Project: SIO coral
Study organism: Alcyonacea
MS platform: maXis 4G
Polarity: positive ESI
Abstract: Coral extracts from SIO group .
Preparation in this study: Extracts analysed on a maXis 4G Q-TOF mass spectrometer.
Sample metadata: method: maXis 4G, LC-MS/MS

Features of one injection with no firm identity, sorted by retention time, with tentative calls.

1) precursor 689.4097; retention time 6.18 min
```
[675.3998,70]
[674.3889,155]
[673.3850,464]
[672.3857,1000] (C36H54N3O9+)
[672.3217,84]
[595.2988,183]
[573.3134,150] (C31H45N2O8+)
[573.2700,91]
[555.3101,87]
[530.2889,112] (C33H40NO5+)
[482.2139,298] (C22H32N3O9+)
[460.2242,106]
[446.3013,91]
[445.2925,154] (C27H41O5+)
[442.2270,108]
[432.2385,89] (C24H34NO6+)
[431.2055,70] (C24H31O7+)
[363.1819,113]
[345.1715,342]
[297.2009,65] (C12H29N2O6+)
[290.1400,154] (C19H18N2O+•)
[272.1271,72] (C16H18NO3+)
[229.1068,155]
[228.1427,92]
[228.1009,836] (C14H14NO2+)
[215.1304,105] (C14H17NO+•)
[200.1071,101] (C13H14NO+)
[197.1157,351] (C11H17O3+)
```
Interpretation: Likely palmyramide A, CCCC1OC(=O)C(C(C)C)N=C(O)C(C(C)C)N(C)C(=O)C2CCCN2C(=O)C(Cc2ccccc2)OC(=O)C(C)OC(=O)C1(C)C or a close isomer (C36H53N3O9, [M+NH4]+). Likely class: Peptidomimetics. (p = 0.75).
Candidates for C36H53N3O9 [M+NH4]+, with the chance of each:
palmyramide A, CCCC1OC(=O)C(C(C)C)N=C(O)C(C(C)C)N(C)C(=O)C2CCCN2C(=O)C(Cc2ccccc2)OC(=O)C(C)OC(=O)C1(C)C 26%
none of these 74%

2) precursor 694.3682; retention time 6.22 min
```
[694.3682,1000] (precursor)
[596.3010,24]
[595.2973,79]
[594.3156,7]
[578.2940,11]
[577.2877,35]
[549.2915,7]
[484.2191,12]
[483.2177,92]
[482.2153,357]
[481.2484,9]
[480.2445,27] (C25H35N3NaO5+)
[385.1595,8]
[381.1785,14]
[345.1692,10]
[268.0940,22] (C14H15NNaO3+)
[228.1027,8]
[197.1162,12]
```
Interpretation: [M+Na]+ of C36H53N3O9, probably palmyramide A, CCCC1OC(=O)C(C(C)C)N=C(O)C(C(C)C)N(C)C(=O)C2CCCN2C(=O)C(Cc2ccccc2)OC(=O)C(C)OC(=O)C1(C)C. (p = 0.76).
Candidates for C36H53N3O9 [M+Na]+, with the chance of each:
palmyramide A, CCCC1OC(=O)C(C(C)C)N=C(O)C(C(C)C)N(C)C(=O)C2CCCN2C(=O)C(Cc2ccccc2)OC(=O)C(C)OC(=O)C1(C)C 76%
none of these 24%

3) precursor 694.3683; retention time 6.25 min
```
[694.3677,1000] (precursor)
[674.3849,7]
[622.3432,8]
[596.3016,28]
[595.2987,83]
[578.2927,13]
[577.2871,40]
[495.2425,7]
[484.2179,15]
[483.2179,57]
[482.2147,343]
[481.2503,8]
[480.2439,31] (C25H35N3NaO5+)
[385.1587,8]
[381.1785,15]
[345.1674,15]
[268.0930,21]
[197.1164,16] (C11H17O3+)
```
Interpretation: [M+Na]+ of C36H53N3O9, probably palmyramide A, CCCC1OC(=O)C(C(C)C)N=C(O)C(C(C)C)N(C)C(=O)C2CCCN2C(=O)C(Cc2ccccc2)OC(=O)C(C)OC(=O)C1(C)C. (p = 0.76).
Candidates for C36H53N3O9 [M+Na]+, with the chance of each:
palmyramide A, CCCC1OC(=O)C(C(C)C)N=C(O)C(C(C)C)N(C)C(=O)C2CCCN2C(=O)C(Cc2ccccc2)OC(=O)C(C)OC(=O)C1(C)C 76%
none of these 24%

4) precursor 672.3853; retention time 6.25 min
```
[672.3845,1000] (precursor)
[644.3901,57] (C35H54N3O8+)
[574.3196,109]
[573.3174,337]
[556.3044,113] (C35H42NO5+)
[555.3069,250]
[530.2834,85] (C28H40N3O7+)
[446.2925,58]
[445.2904,348] (C22H41N2O7+)
[442.2245,49]
[414.2214,60] (C19H32N3O7+)
[364.1825,56]
[363.1791,130] (C20H27O6+)
[346.1688,55]
[345.1662,173] (C15H25N2O7+)
[318.1323,113] (C17H20NO5+)
[290.1393,53] (C16H20NO4+)
[272.1258,68] (C16H18NO3+)
[229.1040,208]
[228.1008,955] (C14H14NO2+)
[221.0798,47] (C12H13O4+)
[216.1301,46]
[215.1277,152] (C11H19O4+)
[200.1037,100]
[198.1200,117]
[197.1169,437] (C11H17O3+)
[143.1049,87]
[97.1008,68] (C7H13+)
```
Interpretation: [M+H]+ of C36H53N3O9; best candidate, uncertain: palmyramide A, CCCC1OC(=O)C(C(C)C)N=C(O)C(C(C)C)N(C)C(=O)C2CCCN2C(=O)C(Cc2ccccc2)OC(=O)C(C)OC(=O)C1(C)C. Likely class: Peptidomimetics. (p = 0.61).
Candidates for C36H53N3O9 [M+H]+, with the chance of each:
palmyramide A, CCCC1OC(=O)C(C(C)C)N=C(O)C(C(C)C)N(C)C(=O)C2CCCN2C(=O)C(Cc2ccccc2)OC(=O)C(C)OC(=O)C1(C)C 61%
none of these 39%

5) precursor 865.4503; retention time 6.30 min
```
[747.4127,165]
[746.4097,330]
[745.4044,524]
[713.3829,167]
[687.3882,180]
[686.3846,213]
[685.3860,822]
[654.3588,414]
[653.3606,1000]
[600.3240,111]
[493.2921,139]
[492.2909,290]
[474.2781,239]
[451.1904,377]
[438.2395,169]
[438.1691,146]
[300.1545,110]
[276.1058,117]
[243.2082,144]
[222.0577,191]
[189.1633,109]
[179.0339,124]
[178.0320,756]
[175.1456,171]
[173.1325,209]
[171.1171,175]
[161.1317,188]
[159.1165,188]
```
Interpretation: Neutral losses: C6H12O6 to 685.3860. By mass alone: 173.1325 C13H17+, 171.1171 C13H15+, 161.1317 C12H17+, 159.1165 C12H15+. No formula scored well. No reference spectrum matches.

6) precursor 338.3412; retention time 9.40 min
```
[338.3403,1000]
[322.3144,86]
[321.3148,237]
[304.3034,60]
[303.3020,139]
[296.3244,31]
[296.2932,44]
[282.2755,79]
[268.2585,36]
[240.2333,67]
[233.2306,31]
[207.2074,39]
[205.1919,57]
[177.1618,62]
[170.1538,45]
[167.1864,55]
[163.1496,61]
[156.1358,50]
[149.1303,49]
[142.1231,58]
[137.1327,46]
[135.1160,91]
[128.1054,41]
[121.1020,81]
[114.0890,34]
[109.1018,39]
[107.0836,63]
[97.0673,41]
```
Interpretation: Likely formula C22H43NO ([M+H]+, ion C22H44NO+).

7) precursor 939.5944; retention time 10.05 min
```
[939.5955,1000] (precursor)
[937.6526,51]
[936.6450,60]
[935.6426,95]
[873.8155,47]
[806.4445,53]
[772.5486,59] (C46H76O9+•)
[750.4285,44]
[662.4150,57]
[661.3977,62]
[640.4171,137]
[639.4337,46] (C41H60NaO4+)
[619.2911,43] (C36H43O9+)
[584.3513,65]
[583.3700,42]
[564.2231,76]
[563.2239,92]
[528.3054,116]
[527.2971,92]
[473.2452,77]
[472.2431,76]
[471.2363,109]
[433.0509,55] (C21H14NaO9+)
[417.1780,46]
[416.1749,126]
[415.1751,72] (C23H27O7+)
[219.1745,90] (C15H23O+)
[149.0586,46] (C9H9O2+)
```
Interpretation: Tentatively CC(C)(C)c1cc(CCC(=O)OCC(CO)(COC(=O)CCc2cc(C(C)(C)C)c(O)c(C(C)(C)C)c2)COC(=O)CCc2cc(C(C)(C)C)c(O)c(C(C)(C)C)c2)cc(C(C)(C)C)c1O or a related isomer (C56H84O10, [M+Na]+). A better scan would help confirm this. (p = 0.51).
Candidates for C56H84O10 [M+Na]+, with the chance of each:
CC(C)(C)c1cc(CCC(=O)OCC(CO)(COC(=O)CCc2cc(C(C)(C)C)c(O)c(C(C)(C)C)c2)COC(=O)CCc2cc(C(C)(C)C)c(O)c(C(C)(C)C)c2)cc(C(C)(C)C)c1O 31%
COCC(COC(=O)CCc1cc(C(C)C)c(O)c(C(C)(C)C)c1)(COC(=O)CCc1cc(C(C)(C)C)c(O)c(C(C)(C)C)c1)COC(=O)CCc1cc(C(C)(C)C)c(O)c(C(C)(C)C)c1 5%
none of these 64%

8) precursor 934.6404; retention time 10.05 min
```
[934.6386,553] (precursor)
[861.5627,81]
[806.4791,88] (C47H68NO10+)
[805.4958,125]
[749.4238,246] (C44H61O10+)
[731.4116,178]
[694.3581,81] (C39H52NO10+)
[675.3533,207]
[640.4303,105] (C39H60O7+•)
[639.4279,132] (C42H57NO4+•)
[619.2853,93]
[584.3712,127] (C38H50NO4+)
[583.3589,85] (C35H51O7+)
[582.2450,81]
[564.2366,192] (C32H36O9+•)
[563.2253,276]
[529.3026,86]
[528.3032,327]
[527.3000,665] (C31H43O7+)
[472.2419,127]
[471.2377,547] (C27H35O7+)
[417.1803,83]
[416.1783,141]
[415.1736,1000] (C23H27O7+)
[220.1776,97]
[219.1704,229]
[205.1181,114]
[149.0579,85]
```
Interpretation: Tentatively CC(C)(C)c1cc(CCC(=O)OCC(CO)(COC(=O)CCc2cc(C(C)(C)C)c(O)c(C(C)(C)C)c2)COC(=O)CCc2cc(C(C)(C)C)c(O)c(C(C)(C)C)c2)cc(C(C)(C)C)c1O or a related isomer (C56H84O10, [M+NH4]+). Another ion of the same compound would help confirm this. (p = 0.51)

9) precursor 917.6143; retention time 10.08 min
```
[805.4825,78] (C48H69O10+)
[787.4757,61] (C48H67O9+)
[750.4285,262] (C44H62O10+•)
[749.4232,488] (C44H61O10+)
[731.4172,195]
[694.3643,124]
[693.3573,270] (C40H53O10+)
[676.3469,61]
[675.3461,200]
[637.3007,118] (C36H45O10+)
[619.2878,78] (C36H43O9+)
[583.3533,79]
[564.2263,113]
[563.2249,307] (C32H35O9+)
[529.3021,89]
[528.3000,276]
[527.3016,666]
[472.2398,296] (C34H32O2+•)
[471.2369,518] (C27H35O7+)
[416.1748,235]
[415.1741,1000] (C23H27O7+)
[365.1908,64] (C27H25O+)
[267.1209,136] (C14H19O5+)
[219.1744,228] (C15H23O+)
[219.1016,67] (C13H15O3+)
[163.1113,142] (C11H15O+)
[149.0589,139] (C9H9O2+)
[107.0475,87]
```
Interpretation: [M+H]+ of C56H84O10; best candidate, uncertain: CC(C)(C)c1cc(CCC(=O)OCC(CO)(COC(=O)CCc2cc(C(C)(C)C)c(O)c(C(C)(C)C)c2)COC(=O)CCc2cc(C(C)(C)C)c(O)c(C(C)(C)C)c2)cc(C(C)(C)C)c1O. (p = 0.65).
Candidates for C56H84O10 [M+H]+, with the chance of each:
CC(C)(C)c1cc(CCC(=O)OCC(CO)(COC(=O)CCc2cc(C(C)(C)C)c(O)c(C(C)(C)C)c2)COC(=O)CCc2cc(C(C)(C)C)c(O)c(C(C)(C)C)c2)cc(C(C)(C)C)c1O 65%
none of these 35%

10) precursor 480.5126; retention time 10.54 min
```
[480.5128,1000] (precursor)
[284.2913,134]
[257.2650,43]
[256.2620,197] (C16H34NO+)
[228.2309,191] (C14H30NO+)
```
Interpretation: Likely formula C32H65NO ([M+H]+, ion C32H66NO+). (p = 0.98).
Candidates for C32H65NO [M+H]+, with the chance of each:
N-octadecyltetradecanamide, CCCCCCCCCCCCCCCCCCNC(=O)CCCCCCCCCCCCC 28%
N-hexadecylhexadecanamide, CCCCCCCCCCCCCCCCNC(=O)CCCCCCCCCCCCCCC 24%
N-tetradecyloctadecanamide, CCCCCCCCCCCCCCCCCC(=O)NCCCCCCCCCCCCCC 7%
none of these 41%

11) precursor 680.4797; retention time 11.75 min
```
[677.4006,72]
[666.4810,60]
[665.4574,79]
[664.4566,348]
[663.4534,1000] (C42H64O4P+)
[663.3730,60]
[655.9005,41]
[617.3900,44]
[608.3954,96]
[607.3906,144] (C38H56O4P+)
[568.3723,60]
[553.3528,44]
[552.3263,220]
[551.3314,347]
[497.2746,76]
[496.2701,345]
[496.2061,36]
[495.8736,37]
[495.2656,987] (C30H40O4P+)
[495.2052,64]
[440.2037,63]
[439.2012,358] (C26H32O4P+)
[384.1481,61]
[383.1391,199] (C22H24O4P+)
[363.1711,53] (C20H28O4P+)
[307.0838,40]
[203.1272,41]
[147.1151,40]
```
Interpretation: [M+NH4]+ of C42H63O4P, probably Tris(2,4-di-tert-butylphenyl)phosphate, CC(C)(C)c1ccc(OP(=O)(Oc2ccc(C(C)(C)C)cc2C(C)(C)C)Oc2ccc(C(C)(C)C)cc2C(C)(C)C)c(C(C)(C)C)c1. Likely class: Organic phosphoric acids and derivatives. (p = 0.77).
Candidates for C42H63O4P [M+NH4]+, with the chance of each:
Tris(2,4-di-tert-butylphenyl)phosphate, CC(C)(C)c1ccc(OP(=O)(Oc2ccc(C(C)(C)C)cc2C(C)(C)C)Oc2ccc(C(C)(C)C)cc2C(C)(C)C)c(C(C)(C)C)c1 77%
none of these 23%
